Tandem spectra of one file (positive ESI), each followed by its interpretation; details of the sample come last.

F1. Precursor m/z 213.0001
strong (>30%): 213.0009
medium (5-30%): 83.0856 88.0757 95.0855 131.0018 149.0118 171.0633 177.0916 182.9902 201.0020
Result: Losses from the precursor: CH2O to 182.9902. No formula scored well. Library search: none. RT = 72 s

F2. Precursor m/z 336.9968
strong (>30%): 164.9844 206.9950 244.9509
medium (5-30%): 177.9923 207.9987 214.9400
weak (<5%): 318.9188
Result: Reads as inorganic or metal-containing ion. Confidence 0.80. RT = 73 s

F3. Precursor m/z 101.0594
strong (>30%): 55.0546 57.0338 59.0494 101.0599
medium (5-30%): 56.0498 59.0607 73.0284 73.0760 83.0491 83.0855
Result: Ion C5H9O2+, likely [M+H]+ of C5H8O2; structure open. Confidence 0.84. RT = 74 s.
Assigned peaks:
  55.0546 C4H7+ loss of CH2O2
  57.0338 C3H5O+ loss of C2H4O
  59.0494 C3H7O+ loss of C2H2O
  73.0284 C3H5O2+ loss of C2H4
  83.0491 C5H7O+ loss of H2O
  101.0599 C5H9O2+ precursor
Chance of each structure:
  3-Hydroxy-2-methyl-[S-(R,R)]-butanoic acid, CC(O)C(C)C(=O)O as [M+H-H2O]+: 7%
  5-valerolactone, O=C1CCCCO1 as [M+H]+: 5%
  CCC(=O)C(C)=O as [M+H]+: 4%
  Coffee furanone, CC1OCCC1=O as [M+H]+: 3%
  other: 81%

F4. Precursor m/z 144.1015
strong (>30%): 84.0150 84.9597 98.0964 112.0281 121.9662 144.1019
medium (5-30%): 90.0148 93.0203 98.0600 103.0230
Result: Best ion formula, uncertain: C7H14NO2+. Some main peaks are unassigned, so the spectrum may be mixed. RT = 78 s

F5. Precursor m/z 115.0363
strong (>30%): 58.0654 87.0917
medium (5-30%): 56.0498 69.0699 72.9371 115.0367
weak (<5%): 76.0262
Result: No formula scored well. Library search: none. RT = 79 s

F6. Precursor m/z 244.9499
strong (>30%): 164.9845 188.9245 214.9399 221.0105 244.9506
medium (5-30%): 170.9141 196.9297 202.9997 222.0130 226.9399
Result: Reads as inorganic or metal-containing ion. Confidence 0.80. RT = 81 s

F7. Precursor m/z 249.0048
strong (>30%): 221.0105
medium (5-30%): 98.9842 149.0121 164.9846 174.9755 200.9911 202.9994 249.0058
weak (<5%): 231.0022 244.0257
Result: Losses from the precursor: CO to 221.0105. Tentative formulas, best first: C8H9O7S+ 0.10. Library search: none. RT = 82 s

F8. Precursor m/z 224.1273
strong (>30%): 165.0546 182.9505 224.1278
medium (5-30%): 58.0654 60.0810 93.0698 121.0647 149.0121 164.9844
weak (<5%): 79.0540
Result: Ion formula C12H18NO3+; adduct and structure open. A better scan would help confirm this. Confidence 0.98. RT = 82 s.
Assigned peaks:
  58.0654 C3H8N+
  60.0810 C3H10N+
  79.0540 C6H7+
  93.0698 C7H9+
  121.0647 C8H9O+
  165.0546 C9H9O3+ loss of C3H9N
  224.1278 C12H18NO3+ precursor
Chance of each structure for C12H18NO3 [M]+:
  tyrosine betaine, C[N+](C)(C)C(Cc1ccc(O)cc1)C(=O)O: 9%
  C[N+](C)(C)CC(OC(=O)O)c1ccccc1 (in silico): 4%
  other: 87%

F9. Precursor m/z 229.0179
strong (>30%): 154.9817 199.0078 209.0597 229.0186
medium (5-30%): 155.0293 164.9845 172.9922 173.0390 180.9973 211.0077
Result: Losses from the precursor: H2O to 211.0077, CH2O to 199.0078. No formula scored well. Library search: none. RT = 82 s

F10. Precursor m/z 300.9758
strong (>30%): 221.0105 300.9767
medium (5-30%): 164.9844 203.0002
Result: Losses from the precursor: HPO3 to 221.0105, H3PO4 to 203.0002. No formula scored well. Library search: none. RT = 83 s

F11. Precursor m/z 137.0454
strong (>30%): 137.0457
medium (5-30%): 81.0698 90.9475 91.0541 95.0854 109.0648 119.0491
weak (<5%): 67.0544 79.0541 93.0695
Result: Ion formula C5H5N4O+; adduct and structure open. RT = 84 s

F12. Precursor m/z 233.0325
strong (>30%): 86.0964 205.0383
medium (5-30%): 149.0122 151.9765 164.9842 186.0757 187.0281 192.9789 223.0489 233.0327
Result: Reads as iron adduct ion (FeC5H13N4O3+). Confidence 0.84. RT = 85 s

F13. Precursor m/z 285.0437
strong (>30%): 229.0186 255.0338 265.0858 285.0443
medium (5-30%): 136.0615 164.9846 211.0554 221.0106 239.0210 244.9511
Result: Losses from the precursor: CH2O to 255.0338. No formula scored well. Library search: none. RT = 85 s

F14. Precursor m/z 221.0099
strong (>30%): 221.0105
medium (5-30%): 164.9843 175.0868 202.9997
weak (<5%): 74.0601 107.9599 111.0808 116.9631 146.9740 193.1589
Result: Reads as iron adduct ion (FeC6H13O5+). Confidence 0.66. RT = 86 s

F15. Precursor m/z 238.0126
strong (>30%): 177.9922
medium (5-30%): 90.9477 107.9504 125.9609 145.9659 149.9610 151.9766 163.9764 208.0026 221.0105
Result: Reads as inorganic or metal-containing ion. Confidence 0.80. RT = 86 s

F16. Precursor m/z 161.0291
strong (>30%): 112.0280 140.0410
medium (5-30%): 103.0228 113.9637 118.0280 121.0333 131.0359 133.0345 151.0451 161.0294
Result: Reads as magnesium adduct ion (MgC5H8NO2Na+). Confidence 0.55. RT = 86 s

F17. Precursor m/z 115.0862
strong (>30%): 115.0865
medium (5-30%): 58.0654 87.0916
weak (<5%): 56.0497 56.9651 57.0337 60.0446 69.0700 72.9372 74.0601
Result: [M+H]+ of C5H10N2O; best candidate, uncertain: 1,3-Dimethyl-2-imidazolidinone, CN1CCN(C)C1=O. Confidence 0.67. RT = 87 s.
Assigned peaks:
  56.0497 C3H6N+ loss of C2H5NO
  57.0337 C3H5O+ loss of C2H6N2
  58.0654 C3H8N+ loss of C2H3NO
  60.0446 C2H6NO+ loss of C3H5N
  74.0601 C3H8NO+ loss of C2H3N
  87.0916 C4H11N2+ loss of CO
  115.0865 C5H11N2O+ precursor
Chance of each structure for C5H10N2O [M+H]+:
  1,3-Dimethyl-2-imidazolidinone, CN1CCN(C)C1=O: 67%
  1-methylpiperazin-2-one, CN1CCNCC1=O: 7%
  other: 26%

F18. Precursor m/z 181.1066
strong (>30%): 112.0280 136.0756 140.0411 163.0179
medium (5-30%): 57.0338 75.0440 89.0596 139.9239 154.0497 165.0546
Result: Ion C7H17O5+, likely [M+H]+ of C7H16O5; structure open. Some main peaks are unassigned, so the spectrum may be mixed. RT = 88 s

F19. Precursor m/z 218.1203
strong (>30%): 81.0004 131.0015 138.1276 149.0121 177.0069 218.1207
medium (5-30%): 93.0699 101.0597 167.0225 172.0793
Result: Best ion formula, uncertain: C10H20NO2S+. RT = 89 s

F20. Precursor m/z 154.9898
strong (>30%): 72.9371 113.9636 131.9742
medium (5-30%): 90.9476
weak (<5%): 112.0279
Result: Reads as inorganic or metal-containing ion. Confidence 0.80. RT = 90 s

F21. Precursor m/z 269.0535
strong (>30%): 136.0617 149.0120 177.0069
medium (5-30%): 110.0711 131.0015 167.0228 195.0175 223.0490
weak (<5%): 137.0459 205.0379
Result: Reads as metal adduct ion. A better scan would help confirm this. Confidence 0.75. RT = 90 s

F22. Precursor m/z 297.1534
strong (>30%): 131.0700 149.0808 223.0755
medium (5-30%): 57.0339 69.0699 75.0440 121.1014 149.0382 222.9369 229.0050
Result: Best ion formula, uncertain: C12H25O8+. Confidence 0.85. RT = 91 s.
Assigned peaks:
  57.0339 C3H5O+
  69.0699 C5H9+
  75.0440 C3H7O2+
  121.1014 C9H13+
  131.0700 C6H11O3+
  149.0808 C6H13O4+

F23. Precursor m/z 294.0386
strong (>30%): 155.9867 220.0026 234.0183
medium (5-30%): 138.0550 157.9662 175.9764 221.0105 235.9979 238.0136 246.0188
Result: Reads as iron adduct ion (FeC9H18O7+). A better scan would help confirm this. Confidence 0.81. RT = 92 s

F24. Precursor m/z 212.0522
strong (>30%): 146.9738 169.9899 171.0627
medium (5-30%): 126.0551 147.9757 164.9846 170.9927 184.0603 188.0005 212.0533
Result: Ion formula C7H11NNaO5+; adduct and structure open. This ion alone may not settle the call. Some main peaks are unassigned, so the spectrum may be mixed. RT = 92 s

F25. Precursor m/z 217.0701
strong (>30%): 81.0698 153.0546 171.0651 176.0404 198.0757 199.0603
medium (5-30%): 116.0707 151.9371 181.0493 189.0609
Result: Best ion formula, uncertain: C9H13O6+. Confidence 0.70. RT = 92 s.
Assigned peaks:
  81.0698 C6H9+
  153.0546 C8H9O3+ loss of CH2O2 + H2O
  171.0651 C8H11O4+ loss of CH2O2
  181.0493 C9H9O4+ loss of 2 H2O
  199.0603 C9H11O5+ loss of H2O

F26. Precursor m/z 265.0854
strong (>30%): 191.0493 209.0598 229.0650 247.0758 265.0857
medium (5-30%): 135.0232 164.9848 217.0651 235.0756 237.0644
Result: Reads as calcium adduct ion (CaC12H16N3Na+). A better scan would help confirm this. Confidence 0.73. RT = 93 s

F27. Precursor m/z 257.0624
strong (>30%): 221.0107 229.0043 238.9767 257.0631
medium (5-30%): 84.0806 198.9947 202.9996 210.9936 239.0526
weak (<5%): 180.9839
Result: Losses from the precursor: H2O to 239.0526. No formula scored well. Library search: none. RT = 93 s

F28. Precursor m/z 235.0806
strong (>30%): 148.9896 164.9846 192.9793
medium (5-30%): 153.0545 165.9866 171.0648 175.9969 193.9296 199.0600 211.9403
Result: Losses from the precursor: 2 H2O to 199.0600, CH2O2 + H2O to 171.0648. No formula scored well. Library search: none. RT = 94 s

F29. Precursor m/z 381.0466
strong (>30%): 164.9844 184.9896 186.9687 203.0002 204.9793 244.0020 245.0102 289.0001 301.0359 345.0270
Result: Reads as iron adduct ion (FeC12H21O10+). Confidence 0.85. RT = 95 s

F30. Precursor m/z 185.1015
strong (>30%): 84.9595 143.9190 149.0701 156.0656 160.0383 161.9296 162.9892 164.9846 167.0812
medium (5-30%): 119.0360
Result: Best ion formula, uncertain: C6H17O6+. This ion alone may not settle the call. Some main peaks are unassigned, so the spectrum may be mixed. RT = 95 s

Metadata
Sample origin: Pan troglodytes
Acquired on: Q Exactive
Material: feces
Extract: 50% methanol
Method: LC-MS/MS, Q Exactive, DDA
Dataset: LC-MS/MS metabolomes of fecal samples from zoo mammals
Tags: Feces
